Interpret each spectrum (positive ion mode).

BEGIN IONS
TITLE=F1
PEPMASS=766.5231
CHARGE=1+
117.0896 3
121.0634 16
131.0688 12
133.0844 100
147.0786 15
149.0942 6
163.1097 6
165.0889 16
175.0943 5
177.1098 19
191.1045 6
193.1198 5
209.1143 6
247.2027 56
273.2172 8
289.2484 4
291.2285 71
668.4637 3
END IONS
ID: Assigned ions: 291.2285 C19H31O2+, 247.2027 C17H27O+, 133.0844 C6H13O3+. Tentatively CCCCCCCCCc1ccc(OCCOCCOCCOCCOCCOCCOCCOCCOCCOCCOCCOCCO)cc1 or a related isomer (C39H72O13, [M+NH4]+). Class: Phenol ethers. Elutes at 15.1 min.
Candidates for C39H72O13 [M+NH4]+, with the chance of each: CCCCCCCCCc1ccc(OCCOCCOCCOCCOCCOCCOCCOCCOCCOCCOCCOCCO)cc1: 0.36; CCC(C)CCC(CC)c1ccc(OCCOCCOCCOCCOCCOCCOCCOCCOCCOCCOCCOCCO)cc1: 0.04; CCCCCCC(C)(C)c1ccc(OCCOCCOCCOCCOCCOCCOCCOCCOCCOCCOCCOCCO)cc1: 0.03; none of these: 0.57

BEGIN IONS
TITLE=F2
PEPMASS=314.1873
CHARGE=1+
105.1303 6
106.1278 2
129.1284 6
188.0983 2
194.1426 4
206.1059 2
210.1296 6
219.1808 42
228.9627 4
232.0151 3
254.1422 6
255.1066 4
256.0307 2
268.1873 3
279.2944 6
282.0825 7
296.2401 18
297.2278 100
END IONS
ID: Best ion formula, uncertain: C23H24N+. This ion alone may not settle the call. Much of the strong signal is not assigned to this ion. Elutes at 15.3 min.

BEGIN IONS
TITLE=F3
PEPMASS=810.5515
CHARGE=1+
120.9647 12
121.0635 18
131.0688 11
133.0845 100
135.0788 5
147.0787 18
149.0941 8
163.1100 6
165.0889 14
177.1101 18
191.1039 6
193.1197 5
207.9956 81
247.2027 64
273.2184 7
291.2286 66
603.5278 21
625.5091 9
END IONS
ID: Assigned ions: 291.2286 C19H31O2+, 247.2027 C17H27O+, 133.0845 C6H13O3+. Tentatively CCCCCCCCCc1ccc(OCCOCCOCCOCCOCCOCCOCCOCCOCCOCCOCCOCCOCCO)cc1 or a related isomer (C41H76O14, [M+NH4]+). Class: Phenol ethers. Elutes at 15.3 min.
Candidates for C41H76O14 [M+NH4]+, with the chance of each: CCCCCCCCCc1ccc(OCCOCCOCCOCCOCCOCCOCCOCCOCCOCCOCCOCCOCCO)cc1: 0.38; CCC(C)CCC(CC)c1ccc(OCCOCCOCCOCCOCCOCCOCCOCCOCCOCCOCCOCCOCCO)cc1: 0.06; CCCCCCC(C)(C)c1ccc(OCCOCCOCCOCCOCCOCCOCCOCCOCCOCCOCCOCCOCCO)cc1: 0.05; CCCCCC(C)(CC)c1ccc(OCCOCCOCCOCCOCCOCCOCCOCCOCCOCCOCCOCCOCCO)cc1: 0.04; none of these: 0.47

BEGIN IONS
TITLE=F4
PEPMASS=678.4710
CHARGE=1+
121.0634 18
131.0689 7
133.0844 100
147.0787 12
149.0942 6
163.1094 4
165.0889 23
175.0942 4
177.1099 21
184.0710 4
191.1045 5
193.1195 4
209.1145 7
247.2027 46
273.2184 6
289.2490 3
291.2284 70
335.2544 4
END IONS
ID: Fragments: 291.2284 C19H31O2+, 247.2027 C17H27O+, 133.0844 C6H13O3+. Tentatively CCCCCCCCCc1ccc(OCCOCCOCCOCCOCCOCCOCCOCCOCCOCCO)cc1 or a related isomer (C35H64O11, [M+NH4]+). Class: Phenol ethers. Elutes at 15.4 min.
Candidates for C35H64O11 [M+NH4]+, with the chance of each: CCCCCCCCCc1ccc(OCCOCCOCCOCCOCCOCCOCCOCCOCCOCCO)cc1: 0.27; CC(C)CC(C)CC(C)c1ccc(OCCOCCOCCOCCOCCOCCOCCOCCOCCOCCO)cc1: 0.06; CCC(C)CCC(CC)c1ccc(OCCOCCOCCOCCOCCOCCOCCOCCOCCOCCO)cc1: 0.06; CCCCCCC(C)(C)c1ccc(OCCOCCOCCOCCOCCOCCOCCOCCOCCOCCO)cc1: 0.04; CC(C)CCCCCCc1ccc(OCCOCCOCCOCCOCCOCCOCCOCCOCCOCCO)cc1: 0.03; none of these: 0.54

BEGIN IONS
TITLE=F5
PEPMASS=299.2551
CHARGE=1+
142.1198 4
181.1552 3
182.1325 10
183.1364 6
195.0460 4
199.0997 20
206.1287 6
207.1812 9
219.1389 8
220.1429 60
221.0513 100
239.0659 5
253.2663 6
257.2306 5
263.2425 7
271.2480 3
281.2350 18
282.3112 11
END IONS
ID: Best ion formula, uncertain: C18H35O3+. Much of the strong signal is not assigned to this ion. Elutes at 15.5 min.

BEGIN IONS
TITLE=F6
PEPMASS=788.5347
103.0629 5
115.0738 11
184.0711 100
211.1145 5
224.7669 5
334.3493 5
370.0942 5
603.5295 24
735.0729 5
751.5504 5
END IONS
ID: Peaks explained: 603.5295 C39H71O4+, 211.1145 C8H19O6+, 184.0711 C5H15NO4P+, 115.0738 C6H11O2+. Best ion formula, uncertain: C42H79NO10P+. Elutes at 15.7 min.

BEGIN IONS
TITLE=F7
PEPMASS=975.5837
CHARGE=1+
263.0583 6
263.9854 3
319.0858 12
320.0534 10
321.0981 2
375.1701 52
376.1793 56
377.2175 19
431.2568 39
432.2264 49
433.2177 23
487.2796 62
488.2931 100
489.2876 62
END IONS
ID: Best ion formula, uncertain: C58H87O8P2+. The selected precursor is its M+2 isotope peak. Elutes at 16.0 min.

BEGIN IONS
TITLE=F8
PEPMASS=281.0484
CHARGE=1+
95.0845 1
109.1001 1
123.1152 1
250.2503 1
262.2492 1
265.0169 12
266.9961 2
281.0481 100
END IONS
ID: By mass alone: 95.0845 C7H11+. No formula scored well. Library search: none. Elutes at 16.6 min.

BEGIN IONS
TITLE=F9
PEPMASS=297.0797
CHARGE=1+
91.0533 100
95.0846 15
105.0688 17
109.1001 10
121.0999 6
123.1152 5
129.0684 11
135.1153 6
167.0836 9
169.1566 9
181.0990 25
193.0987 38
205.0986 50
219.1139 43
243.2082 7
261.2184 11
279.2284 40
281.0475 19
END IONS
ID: By mass alone: 121.0999 C9H13+, 109.1001 C8H13+, 105.0688 C8H9+, 95.0846 C7H11+, 91.0533 C7H7+. Often a marker: 91.0533 (benzyl or tropylium); isomers are possible. No formula scored well. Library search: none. Elutes at 16.7 min.

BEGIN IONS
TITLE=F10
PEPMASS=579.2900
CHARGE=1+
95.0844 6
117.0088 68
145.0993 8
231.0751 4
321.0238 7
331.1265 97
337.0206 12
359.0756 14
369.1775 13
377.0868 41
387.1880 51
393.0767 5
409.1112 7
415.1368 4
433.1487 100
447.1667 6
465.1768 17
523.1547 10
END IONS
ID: By mass alone: 145.0993 C11H13+, 95.0844 C7H11+. No formula scored well. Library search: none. Elutes at 16.7 min.

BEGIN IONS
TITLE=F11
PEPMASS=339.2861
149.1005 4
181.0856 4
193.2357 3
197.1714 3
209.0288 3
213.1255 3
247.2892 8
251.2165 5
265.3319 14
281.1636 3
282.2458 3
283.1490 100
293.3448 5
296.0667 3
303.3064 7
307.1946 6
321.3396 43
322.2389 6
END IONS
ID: Ion formula C21H39O3+; adduct and structure open. This scan alone may not settle the call. Much of the strong signal is not assigned to this ion. Elutes at 16.8 min.

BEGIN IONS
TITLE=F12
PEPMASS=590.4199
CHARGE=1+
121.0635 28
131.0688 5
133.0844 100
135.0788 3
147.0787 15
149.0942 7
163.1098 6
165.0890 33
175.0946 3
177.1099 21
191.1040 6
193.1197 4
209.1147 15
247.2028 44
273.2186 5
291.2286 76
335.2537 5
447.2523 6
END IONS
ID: Fragments: 291.2286 C19H31O2+, 247.2028 C17H27O+, 209.1147 C12H17O3+, 165.0890 C10H13O2+, 147.0787 C10H11O+, 121.0635 C8H9O+. Tentatively CCCCCCCCCc1ccc(OCCOCCOCCOCCOCCOCCOCCOCCO)cc1 or a related isomer (C31H56O9, [M+NH4]+). Elutes at 16.8 min.
Candidates for C31H56O9 [M+NH4]+, with the chance of each: CCCCCCCCCc1ccc(OCCOCCOCCOCCOCCOCCOCCOCCO)cc1: 0.32; CCCCCCC(C)(C)c1ccc(OCCOCCOCCOCCOCCOCCOCCOCCO)cc1: 0.06; CCC(C)CCC(CC)c1ccc(OCCOCCOCCOCCOCCOCCOCCOCCO)cc1: 0.04; CCCCC(CCCC)c1ccc(OCCOCCOCCOCCOCCOCCOCCOCCO)cc1: 0.04; CCCCCC(C)(CC)c1ccc(OCCOCCOCCOCCOCCOCCOCCOCCO)cc1: 0.03; none of these: 0.51

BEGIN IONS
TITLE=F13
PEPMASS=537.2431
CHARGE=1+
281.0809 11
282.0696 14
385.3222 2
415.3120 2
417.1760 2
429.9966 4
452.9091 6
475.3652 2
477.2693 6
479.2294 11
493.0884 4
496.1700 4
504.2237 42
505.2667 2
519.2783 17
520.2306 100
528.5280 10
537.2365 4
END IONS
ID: Reads as siloxane background ion. This scan alone may not settle the call. Elutes at 16.8 min.

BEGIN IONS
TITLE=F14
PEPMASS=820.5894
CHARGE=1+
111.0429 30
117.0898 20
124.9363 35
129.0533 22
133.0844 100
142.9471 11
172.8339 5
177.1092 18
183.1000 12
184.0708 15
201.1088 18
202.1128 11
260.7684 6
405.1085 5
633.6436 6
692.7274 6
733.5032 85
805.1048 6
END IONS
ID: By mass alone: 133.0844 C6H13O3+, 129.0533 C6H9O3+, 117.0898 C6H13O2+, 111.0429 C6H7O2+. Often a marker: 133.0844 (polyethylene glycol unit); isomers are possible. No formula scored well. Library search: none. Elutes at 17.1 min.

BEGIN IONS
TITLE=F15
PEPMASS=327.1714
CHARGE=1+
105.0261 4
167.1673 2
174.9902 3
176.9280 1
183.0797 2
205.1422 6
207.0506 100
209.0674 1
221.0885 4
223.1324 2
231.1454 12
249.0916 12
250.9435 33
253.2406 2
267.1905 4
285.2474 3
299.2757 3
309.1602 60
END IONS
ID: Mass differences fit H2O to 309.1602. Best ion formula, uncertain: C24H23O+. This scan alone may not settle the call. Much of the strong signal is not assigned to this ion. Elutes at 17.2 min.

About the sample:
Organism: Homo sapiens
Mass spectrometer: LTQ Orbitrap Velos
Run details: treatment: pandemic H1N1 influenza virus (Cal04); material: cultured lung cells, lipid extract; method: lipidomics LC-MS/MS, positive mode, C18 column, LTQ Orbitrap Velos; strain: Calu-3; extract: MPLEx chloroform/methanol, organic phase (lipids); time: 12 h
Dataset: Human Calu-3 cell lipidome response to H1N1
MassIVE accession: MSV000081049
